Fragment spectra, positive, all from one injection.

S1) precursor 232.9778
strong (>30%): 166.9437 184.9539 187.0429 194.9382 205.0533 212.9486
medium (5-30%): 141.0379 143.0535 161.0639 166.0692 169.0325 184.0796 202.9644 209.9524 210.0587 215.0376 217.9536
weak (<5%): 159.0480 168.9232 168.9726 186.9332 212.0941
Reads as inorganic or metal-containing ion. This scan alone may not settle the call. Elutes at 0.5 min.

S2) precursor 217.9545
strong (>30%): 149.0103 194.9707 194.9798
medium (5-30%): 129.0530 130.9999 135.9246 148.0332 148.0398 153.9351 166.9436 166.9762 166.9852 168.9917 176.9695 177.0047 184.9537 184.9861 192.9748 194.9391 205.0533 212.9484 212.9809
Reads as inorganic or metal-containing ion. This scan alone may not settle the call. Elutes at 0.5 min.

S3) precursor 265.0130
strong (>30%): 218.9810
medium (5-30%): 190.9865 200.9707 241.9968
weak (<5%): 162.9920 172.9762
Reads as metal adduct ion. Elutes at 0.6 min.

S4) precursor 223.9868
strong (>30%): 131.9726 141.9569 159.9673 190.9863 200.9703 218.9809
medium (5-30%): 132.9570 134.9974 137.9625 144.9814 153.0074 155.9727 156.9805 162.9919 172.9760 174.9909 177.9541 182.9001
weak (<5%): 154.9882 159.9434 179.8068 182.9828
Reads as inorganic or metal-containing ion. Elutes at 0.6 min.

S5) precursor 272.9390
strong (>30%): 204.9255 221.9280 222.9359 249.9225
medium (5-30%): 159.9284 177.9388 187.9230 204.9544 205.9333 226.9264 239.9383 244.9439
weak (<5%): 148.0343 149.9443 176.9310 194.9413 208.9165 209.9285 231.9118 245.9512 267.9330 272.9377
Reads as inorganic or metal-containing ion. Elutes at 0.6 min.

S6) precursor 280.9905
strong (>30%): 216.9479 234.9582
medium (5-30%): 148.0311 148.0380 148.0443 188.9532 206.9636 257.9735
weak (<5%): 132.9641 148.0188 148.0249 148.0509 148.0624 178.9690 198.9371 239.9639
Reads as inorganic or metal-containing ion. Elutes at 0.6 min.

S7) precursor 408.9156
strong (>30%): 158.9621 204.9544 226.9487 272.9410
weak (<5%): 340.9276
Reads as inorganic or metal-containing ion. Elutes at 0.6 min.

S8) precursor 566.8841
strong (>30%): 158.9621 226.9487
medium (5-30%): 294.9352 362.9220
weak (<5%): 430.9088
Reads as inorganic or metal-containing ion. Elutes at 0.6 min.

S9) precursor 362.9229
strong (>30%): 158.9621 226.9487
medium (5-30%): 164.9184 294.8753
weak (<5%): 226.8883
Reads as inorganic or metal-containing ion. Elutes at 0.6 min.

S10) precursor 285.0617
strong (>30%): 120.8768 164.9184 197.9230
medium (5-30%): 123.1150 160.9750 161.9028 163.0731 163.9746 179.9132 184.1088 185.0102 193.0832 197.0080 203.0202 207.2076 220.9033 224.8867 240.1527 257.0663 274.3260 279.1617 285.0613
Precursor loses CO to 257.0663. No formula scored well. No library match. Elutes at 0.7 min.

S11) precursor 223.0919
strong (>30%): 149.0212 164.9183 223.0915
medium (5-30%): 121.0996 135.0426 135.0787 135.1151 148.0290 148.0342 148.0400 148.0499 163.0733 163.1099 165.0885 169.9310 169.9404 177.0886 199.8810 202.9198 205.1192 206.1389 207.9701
Composition C10H16NaO4+; not identified further. This ion alone may not settle the call. Elutes at 0.8 min.

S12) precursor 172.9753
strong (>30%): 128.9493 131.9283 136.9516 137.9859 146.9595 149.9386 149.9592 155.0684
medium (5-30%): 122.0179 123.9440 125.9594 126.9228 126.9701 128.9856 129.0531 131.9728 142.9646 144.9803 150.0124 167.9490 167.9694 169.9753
Reads as inorganic or metal-containing ion. Elutes at 0.8 min.

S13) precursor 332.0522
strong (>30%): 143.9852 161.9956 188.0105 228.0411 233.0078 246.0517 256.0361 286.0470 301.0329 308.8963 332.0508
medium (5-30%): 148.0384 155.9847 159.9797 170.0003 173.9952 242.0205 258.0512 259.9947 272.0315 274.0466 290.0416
Reads as iron adduct ion (FeC12H20O7+). Elutes at 0.8 min.

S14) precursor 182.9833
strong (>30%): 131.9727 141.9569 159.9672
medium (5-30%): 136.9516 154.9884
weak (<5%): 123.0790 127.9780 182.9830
Reads as inorganic or metal-containing ion. Elutes at 0.9 min.

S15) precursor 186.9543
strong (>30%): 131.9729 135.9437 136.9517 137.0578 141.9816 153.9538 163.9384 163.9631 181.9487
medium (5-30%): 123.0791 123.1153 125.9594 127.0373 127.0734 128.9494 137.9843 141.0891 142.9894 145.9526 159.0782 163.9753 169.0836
Reads as inorganic or metal-containing ion. Elutes at 0.9 min.

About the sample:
Instrument: Orbitrap Fusion
Run type: blank
Method: positive mode MS2, Orbitrap Fusion
Dataset: DOM Interlab-LCMS 2021 - lab20
Keywords: DOM, Inter-Lab study
MassIVE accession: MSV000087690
